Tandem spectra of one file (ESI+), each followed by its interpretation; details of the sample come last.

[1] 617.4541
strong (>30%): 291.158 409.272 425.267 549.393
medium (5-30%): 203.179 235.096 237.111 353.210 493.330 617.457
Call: Precursor loses C5H8 to 549.393. Formula candidates: C41H61O4+ (score 0.87, explains 100%). The first would be C41H60O4 as [M+H]+. Under C41H61O4+: peaks explained: 549.393 C36H53O4+, 493.330 C32H45O4+, 425.267 C27H37O4+, 409.272 C27H37O3+, 353.210 C23H29O3+, 291.158 C17H23O4+, 237.111 C13H17O4+, 235.096 C13H15O4+, 203.179 C15H23+. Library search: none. RT = 986 s

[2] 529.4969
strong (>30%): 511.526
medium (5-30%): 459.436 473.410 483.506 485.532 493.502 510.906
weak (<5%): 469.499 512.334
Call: Best ion formula, uncertain: C36H65O2+. This scan alone may not settle the call. Much of the strong signal is not assigned to this ion. RT = 1015 s

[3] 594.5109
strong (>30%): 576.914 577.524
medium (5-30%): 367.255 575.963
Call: Likely inorganic or metal-containing ion. RT = 1045 s

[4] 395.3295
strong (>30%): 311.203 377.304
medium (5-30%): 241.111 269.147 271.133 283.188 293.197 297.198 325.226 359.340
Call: Ion formula C28H43O+; adduct and structure open. This scan alone may not settle the call. Much of the strong signal is not assigned to this ion. RT = 978 s

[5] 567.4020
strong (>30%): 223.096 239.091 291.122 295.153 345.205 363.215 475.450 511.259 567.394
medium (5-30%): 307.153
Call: C36H55O5+; most likely C36H54O5 as [M+H]+. No structure assigned. RT = 1033 s.
Annotated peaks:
223.096 C12H15O4+
239.091 C12H15O5+
291.122 C16H19O5+
295.153 C16H23O5+
307.153 C17H23O5+
345.205 C21H29O4+
363.215 C21H31O5+

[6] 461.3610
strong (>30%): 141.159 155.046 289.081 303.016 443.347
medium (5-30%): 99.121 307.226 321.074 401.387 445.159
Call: Best ion formula, uncertain: C29H49O4+. This scan alone may not settle the call. Much of the strong signal is not assigned to this ion. RT = 1014 s

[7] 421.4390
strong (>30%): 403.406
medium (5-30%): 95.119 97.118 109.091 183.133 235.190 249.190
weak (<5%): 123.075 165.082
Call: Ion formula C29H57O+; adduct and structure open. This scan alone may not settle the call. Much of the strong signal is not assigned to this ion. RT = 1043 s

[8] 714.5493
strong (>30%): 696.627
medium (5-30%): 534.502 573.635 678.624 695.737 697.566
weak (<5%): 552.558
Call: Best ion formula, uncertain: C40H76NO9+. This scan alone may not settle the call. Much of the strong signal is not assigned to this ion. RT = 1061 s

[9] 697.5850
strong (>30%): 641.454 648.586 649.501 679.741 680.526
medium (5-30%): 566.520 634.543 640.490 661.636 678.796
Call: Likely inorganic or metal-containing ion. RT = 970 s

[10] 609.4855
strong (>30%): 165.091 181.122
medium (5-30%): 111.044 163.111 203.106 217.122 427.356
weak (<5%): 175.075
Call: Best ion formula, uncertain: C40H65O4+. RT = 1049 s.
Annotated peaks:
111.044 C6H7O2+
163.111 C11H15O+
165.091 C10H13O2+
175.075 C11H11O2+
181.122 C11H17O2+
203.106 C13H15O2+
217.122 C14H17O2+
427.356 C29H47O2+

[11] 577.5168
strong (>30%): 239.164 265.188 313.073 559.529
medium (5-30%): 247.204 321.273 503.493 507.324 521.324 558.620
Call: Best ion formula, uncertain: C37H69O4+. This scan alone may not settle the call. RT = 1071 s

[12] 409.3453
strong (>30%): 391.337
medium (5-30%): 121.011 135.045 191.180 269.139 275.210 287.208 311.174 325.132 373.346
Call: Ion formula C29H45O+; adduct and structure open. This scan alone may not settle the call. RT = 1051 s

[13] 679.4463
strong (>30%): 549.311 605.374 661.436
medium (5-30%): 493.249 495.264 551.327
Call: Precursor loses H2O to 661.436. Formula candidates: C32H63N4O11+ (score 0.12, explains 92%). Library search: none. RT = 997 s

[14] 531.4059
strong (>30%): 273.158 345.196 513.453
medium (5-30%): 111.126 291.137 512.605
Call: Best ion formula, uncertain: C30H59O5S+. This scan alone may not settle the call. Much of the strong signal is not assigned to this ion. RT = 1031 s

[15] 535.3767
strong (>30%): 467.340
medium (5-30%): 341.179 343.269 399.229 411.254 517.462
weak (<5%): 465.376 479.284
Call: Best ion formula, uncertain: C35H51O4+. This scan alone may not settle the call. Much of the strong signal is not assigned to this ion. RT = 1028 s

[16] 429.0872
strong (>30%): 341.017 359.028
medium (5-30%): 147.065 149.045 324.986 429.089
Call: Likely siloxane background ion. RT = 1011 s

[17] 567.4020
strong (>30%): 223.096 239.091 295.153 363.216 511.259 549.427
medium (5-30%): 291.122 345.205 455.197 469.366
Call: Tentatively Furoadhyperforin B, CCC(C)C(=O)C12C(=O)C3=C(OC(C(C)(C)O)C3)C(CC=C(C)C)(CC(CC=C(C)C)C1(C)CCC=C(C)C)C2=O or a related isomer (C36H54O5, [M+H]+). RT = 979 s.
Annotated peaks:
223.096 C12H15O4+
239.091 C12H15O5+
291.122 C16H19O5+
295.153 C16H23O5+
345.205 C21H29O4+
363.216 C21H31O5+
469.366 C31H49O3+ (C5H6O2 lost)

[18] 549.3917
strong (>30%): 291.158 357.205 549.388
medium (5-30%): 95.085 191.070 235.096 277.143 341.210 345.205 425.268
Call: Best ion formula, uncertain: C36H53O4+. RT = 1008 s.
Annotated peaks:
95.085 C7H11+
191.070 C11H11O3+
235.096 C13H15O4+
277.143 C16H21O4+
291.158 C17H23O4+
341.210 C22H29O3+
345.205 C21H29O4+
357.205 C22H29O4+
425.268 C27H37O4+
549.388 C36H53O4+ precursor

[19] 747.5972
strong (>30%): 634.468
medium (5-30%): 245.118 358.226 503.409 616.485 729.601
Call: Formula candidates: C41H84N2O7P+ (score 0.24, explains 69%). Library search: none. RT = 1005 s

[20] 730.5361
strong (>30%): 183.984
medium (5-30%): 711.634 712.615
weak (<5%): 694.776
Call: Best ion formula, uncertain: C40H77NO8P+. This scan alone may not settle the call. Much of the strong signal is not assigned to this ion. RT = 1037 s

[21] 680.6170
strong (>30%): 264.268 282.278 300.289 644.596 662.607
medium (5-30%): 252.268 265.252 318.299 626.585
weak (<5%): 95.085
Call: Probably Cer 42:2;O4, C42H81NO5, as [M+H]+. RT = 1050 s.
Annotated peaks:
95.085 C7H11+
252.268 C17H34N+
264.268 C18H34N+
265.252 C18H33O+
282.278 C18H36NO+
300.289 C18H38NO2+
318.299 C18H40NO3+
626.585 C42H76NO2+ (3 H2O lost)
644.596 C42H78NO3+ (2 H2O lost)
662.607 C42H80NO4+ (H2O lost)

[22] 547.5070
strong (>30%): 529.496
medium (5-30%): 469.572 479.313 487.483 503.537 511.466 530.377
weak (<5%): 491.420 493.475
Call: Best ion formula, uncertain: C36H67O3+. RT = 1015 s.
Annotated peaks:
493.475 C36H61+ (3 H2O lost)
529.496 C36H65O2+ (H2O lost)

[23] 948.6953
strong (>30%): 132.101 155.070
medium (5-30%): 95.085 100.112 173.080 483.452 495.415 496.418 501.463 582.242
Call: Fragments with one fitting formula: 155.070 C8H11O3+, 132.101 C6H14NO2+, 100.112 C6H14N+, 95.085 C7H11+. Formula: undetermined. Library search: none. RT = 1017 s

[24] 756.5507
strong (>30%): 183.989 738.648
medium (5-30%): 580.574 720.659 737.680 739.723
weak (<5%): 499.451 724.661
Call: Ion formula C42H79NO8P+; adduct and structure open. This scan alone may not settle the call. RT = 1061 s

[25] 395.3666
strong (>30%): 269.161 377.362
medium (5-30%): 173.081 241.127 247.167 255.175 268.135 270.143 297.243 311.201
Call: Best ion formula, uncertain: C29H47+. This scan alone may not settle the call. Much of the strong signal is not assigned to this ion. RT = 1002 s

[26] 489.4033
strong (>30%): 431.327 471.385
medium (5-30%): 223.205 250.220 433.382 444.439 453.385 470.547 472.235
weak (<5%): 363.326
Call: Best ion formula, uncertain: C30H53N2O3+. RT = 979 s

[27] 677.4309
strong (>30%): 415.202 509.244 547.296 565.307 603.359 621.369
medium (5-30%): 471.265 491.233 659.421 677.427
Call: Best ion formula, uncertain: C42H62O5P+. RT = 1039 s.
Annotated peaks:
415.202 C24H32O4P+
471.265 C28H40O4P+
491.233 C30H36O4P+
509.244 C30H38O5P+
547.296 C34H44O4P+
565.307 C34H46O5P+
603.359 C38H52O4P+ (C4H10O lost)
621.369 C38H54O5P+ (C4H8 lost)
659.421 C42H60O4P+ (H2O lost)
677.427 C42H62O5P+ precursor

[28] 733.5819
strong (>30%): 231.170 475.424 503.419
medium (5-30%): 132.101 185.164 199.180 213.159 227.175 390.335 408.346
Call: Formula candidates: C40H82N2O7P+ (score 0.57, explains 98%). The first would be C40H81N2O7P as [M+H]+. Under C40H82N2O7P+: main product ions: 503.419 C29H60O4P+, 475.424 C28H60O3P+, 408.346 C25H46NO3+, 390.335 C25H44NO2+, 231.170 C11H23N2O3+, 227.175 C12H23N2O2+, 213.159 C11H21N2O2+, 199.180 C11H23N2O+, 185.164 C10H21N2O+, 132.101 C6H14NO2+. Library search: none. RT = 968 s

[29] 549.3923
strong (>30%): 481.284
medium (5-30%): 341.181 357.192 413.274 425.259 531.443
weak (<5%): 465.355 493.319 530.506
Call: Best ion formula, uncertain: C36H53O4+. This scan alone may not settle the call. Much of the strong signal is not assigned to this ion. RT = 1043 s

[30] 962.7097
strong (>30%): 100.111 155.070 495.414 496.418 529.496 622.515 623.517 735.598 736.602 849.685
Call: Fragments with one fitting formula: 155.070 C8H11O3+, 100.111 C6H14N+. Formula: undetermined. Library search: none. RT = 1053 s

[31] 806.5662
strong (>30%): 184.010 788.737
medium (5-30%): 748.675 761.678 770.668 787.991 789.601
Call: Best ion formula, uncertain: C46H81NO8P+. This scan alone may not settle the call. RT = 1069 s

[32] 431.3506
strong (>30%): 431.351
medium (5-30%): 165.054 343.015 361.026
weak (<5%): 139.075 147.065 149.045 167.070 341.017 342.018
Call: Best ion formula, uncertain: C28H47O3+. This spectrum alone may not be enough to confirm it. RT = 1012 s

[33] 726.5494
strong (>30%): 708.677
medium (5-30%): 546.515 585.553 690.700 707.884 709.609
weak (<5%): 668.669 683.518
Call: Best ion formula, uncertain: C41H76NO9+. This ion alone may not settle the call. Much of the strong signal is not assigned to this ion. RT = 1065 s

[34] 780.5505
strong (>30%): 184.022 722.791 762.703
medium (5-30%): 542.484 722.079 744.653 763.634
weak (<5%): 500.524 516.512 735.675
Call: Best ion formula, uncertain: C44H79NO8P+. RT = 1008 s

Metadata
Source given for the study: soil microbial community
Acquired on: LTQ Orbitrap Velos Pro
Material: arid grassland soil
Time: 30 min after wet-up
Treatment: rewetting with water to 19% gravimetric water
Method: LC-MS/MS positive mode, reversed-phase lipidomics
Title: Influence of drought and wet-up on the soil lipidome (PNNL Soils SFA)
